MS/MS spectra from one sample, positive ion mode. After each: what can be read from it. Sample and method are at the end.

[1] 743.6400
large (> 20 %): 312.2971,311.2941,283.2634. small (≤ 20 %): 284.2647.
Ion formula probably C44H87O8+. Observed at 596 s.
Fragment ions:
- m/z 311.2941 C20H39O2+
- m/z 283.2634 C18H35O2+
Structure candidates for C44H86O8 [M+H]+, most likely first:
- CCCCCCCCCCCCCCCCCC(=O)OCCOCCOCCOCCOCCOC(=O)CCCCCCCCCCCCCCC (27%)
- none of these (73%)

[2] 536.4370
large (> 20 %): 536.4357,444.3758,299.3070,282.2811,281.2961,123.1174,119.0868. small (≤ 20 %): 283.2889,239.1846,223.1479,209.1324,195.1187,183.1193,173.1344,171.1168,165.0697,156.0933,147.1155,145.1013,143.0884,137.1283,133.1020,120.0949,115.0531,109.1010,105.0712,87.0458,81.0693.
Unknown. Observed at 597 s.

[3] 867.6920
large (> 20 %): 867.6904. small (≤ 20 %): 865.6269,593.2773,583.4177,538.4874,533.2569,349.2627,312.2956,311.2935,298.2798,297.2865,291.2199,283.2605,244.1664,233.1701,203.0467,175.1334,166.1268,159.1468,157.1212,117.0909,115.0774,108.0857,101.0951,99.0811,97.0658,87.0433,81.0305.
Unassigned. Observed at 601 s.

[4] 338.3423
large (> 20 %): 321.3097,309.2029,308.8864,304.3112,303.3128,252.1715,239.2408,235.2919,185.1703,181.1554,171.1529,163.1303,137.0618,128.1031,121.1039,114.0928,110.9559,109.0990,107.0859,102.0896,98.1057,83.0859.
No confident match or formula. Observed at 721 s.

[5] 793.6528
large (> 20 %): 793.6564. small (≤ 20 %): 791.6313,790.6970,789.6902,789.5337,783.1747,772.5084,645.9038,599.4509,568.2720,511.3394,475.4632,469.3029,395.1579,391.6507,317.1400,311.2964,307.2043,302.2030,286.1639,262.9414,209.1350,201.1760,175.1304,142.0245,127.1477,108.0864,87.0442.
No confident match or formula. Observed at 721 s.

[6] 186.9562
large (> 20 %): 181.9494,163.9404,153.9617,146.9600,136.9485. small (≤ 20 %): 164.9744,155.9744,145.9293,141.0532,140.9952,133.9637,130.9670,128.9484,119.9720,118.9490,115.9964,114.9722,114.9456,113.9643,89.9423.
Likely inorganic or metal-containing ion. This scan alone may not settle the call. Observed at 759 s.

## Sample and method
Mass spectrometer: maXis
Run type: blank
Data set: AMG 500 09202016
